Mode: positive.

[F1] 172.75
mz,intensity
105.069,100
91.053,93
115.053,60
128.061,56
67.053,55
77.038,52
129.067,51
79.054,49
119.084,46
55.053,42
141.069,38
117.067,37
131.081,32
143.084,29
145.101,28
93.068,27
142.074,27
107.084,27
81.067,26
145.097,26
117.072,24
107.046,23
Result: No confident match or formula. RT 8.6 min.

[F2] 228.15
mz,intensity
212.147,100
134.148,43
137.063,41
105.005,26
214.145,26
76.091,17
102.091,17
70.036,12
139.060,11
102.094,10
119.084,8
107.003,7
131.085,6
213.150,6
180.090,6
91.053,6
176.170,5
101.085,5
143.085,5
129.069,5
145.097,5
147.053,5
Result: Fragments with one fitting formula: 143.085 C11H11+. RT 8.6 min.

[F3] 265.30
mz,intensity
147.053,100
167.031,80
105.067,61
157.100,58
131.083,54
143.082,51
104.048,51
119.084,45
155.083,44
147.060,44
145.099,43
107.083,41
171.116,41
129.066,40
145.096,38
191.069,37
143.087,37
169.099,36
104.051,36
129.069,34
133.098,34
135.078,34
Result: No confident match or formula. RT 8.6 min.

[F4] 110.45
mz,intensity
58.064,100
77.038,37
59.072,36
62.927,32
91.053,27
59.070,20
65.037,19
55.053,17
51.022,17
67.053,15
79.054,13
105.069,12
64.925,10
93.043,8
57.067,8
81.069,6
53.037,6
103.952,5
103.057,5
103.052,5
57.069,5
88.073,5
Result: Not annotated. RT 8.7 min.

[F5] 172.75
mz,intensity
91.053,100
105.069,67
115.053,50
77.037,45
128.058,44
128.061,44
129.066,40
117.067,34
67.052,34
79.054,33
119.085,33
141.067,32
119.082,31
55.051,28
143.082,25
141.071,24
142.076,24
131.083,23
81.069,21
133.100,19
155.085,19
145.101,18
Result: No confident match or formula. RT 8.7 min.

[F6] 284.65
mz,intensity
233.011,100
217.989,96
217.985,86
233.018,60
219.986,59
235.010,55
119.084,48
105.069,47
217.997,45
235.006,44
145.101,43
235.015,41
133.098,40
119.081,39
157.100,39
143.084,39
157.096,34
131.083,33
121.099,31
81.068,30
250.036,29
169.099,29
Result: Unknown. RT 8.7 min.

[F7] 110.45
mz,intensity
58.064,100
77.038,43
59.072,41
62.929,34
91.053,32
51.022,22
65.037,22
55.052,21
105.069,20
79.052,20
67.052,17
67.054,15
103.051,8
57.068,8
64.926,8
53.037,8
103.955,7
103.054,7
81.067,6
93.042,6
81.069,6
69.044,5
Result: Not annotated. RT 8.7 min.

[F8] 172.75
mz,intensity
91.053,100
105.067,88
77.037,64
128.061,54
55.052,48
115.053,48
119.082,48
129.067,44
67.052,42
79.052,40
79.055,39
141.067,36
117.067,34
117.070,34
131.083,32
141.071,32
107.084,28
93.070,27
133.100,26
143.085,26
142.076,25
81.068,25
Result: Unassigned. RT 8.7 min.

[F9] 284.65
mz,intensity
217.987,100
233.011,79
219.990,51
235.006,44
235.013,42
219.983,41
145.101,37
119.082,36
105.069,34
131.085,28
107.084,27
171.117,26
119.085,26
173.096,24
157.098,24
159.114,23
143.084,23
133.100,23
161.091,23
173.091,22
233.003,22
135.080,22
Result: Unknown. RT 8.7 min.

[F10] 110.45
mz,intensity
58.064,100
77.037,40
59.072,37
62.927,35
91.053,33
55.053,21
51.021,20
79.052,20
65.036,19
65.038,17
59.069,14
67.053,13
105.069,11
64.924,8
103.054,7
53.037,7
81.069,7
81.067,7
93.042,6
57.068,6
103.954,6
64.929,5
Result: Not annotated. RT 8.7 min.

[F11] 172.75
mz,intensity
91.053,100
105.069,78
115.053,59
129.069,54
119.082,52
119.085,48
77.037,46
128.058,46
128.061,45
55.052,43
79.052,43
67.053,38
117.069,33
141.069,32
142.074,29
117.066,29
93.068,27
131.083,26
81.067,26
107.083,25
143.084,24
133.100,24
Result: Not annotated. RT 8.7 min.

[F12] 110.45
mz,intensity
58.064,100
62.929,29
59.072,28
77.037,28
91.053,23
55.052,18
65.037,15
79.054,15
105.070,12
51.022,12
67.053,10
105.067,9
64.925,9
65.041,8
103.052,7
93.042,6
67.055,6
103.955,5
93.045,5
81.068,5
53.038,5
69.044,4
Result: Not annotated. RT 8.7 min.

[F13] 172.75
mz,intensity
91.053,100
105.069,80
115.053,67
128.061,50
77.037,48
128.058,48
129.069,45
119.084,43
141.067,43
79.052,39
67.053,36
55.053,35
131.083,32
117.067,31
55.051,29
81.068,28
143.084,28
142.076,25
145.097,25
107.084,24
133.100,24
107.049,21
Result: Unassigned. RT 8.7 min.

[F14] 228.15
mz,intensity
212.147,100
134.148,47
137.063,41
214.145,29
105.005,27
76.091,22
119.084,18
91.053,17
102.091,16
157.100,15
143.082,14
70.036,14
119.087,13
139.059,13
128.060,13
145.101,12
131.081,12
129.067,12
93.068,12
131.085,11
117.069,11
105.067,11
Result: Unassigned. RT 8.7 min.

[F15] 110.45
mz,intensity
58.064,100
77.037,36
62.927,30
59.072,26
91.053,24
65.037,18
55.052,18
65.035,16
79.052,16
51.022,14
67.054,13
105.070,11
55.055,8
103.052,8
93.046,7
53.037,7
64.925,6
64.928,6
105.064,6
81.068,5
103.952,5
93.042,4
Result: Unknown. RT 8.7 min.

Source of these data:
Source given for the study: Water
Study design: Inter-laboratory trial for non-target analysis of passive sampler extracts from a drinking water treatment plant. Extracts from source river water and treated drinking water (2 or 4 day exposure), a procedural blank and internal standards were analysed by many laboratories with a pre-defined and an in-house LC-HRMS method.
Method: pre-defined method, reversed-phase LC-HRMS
Material: river water passive sampler extract
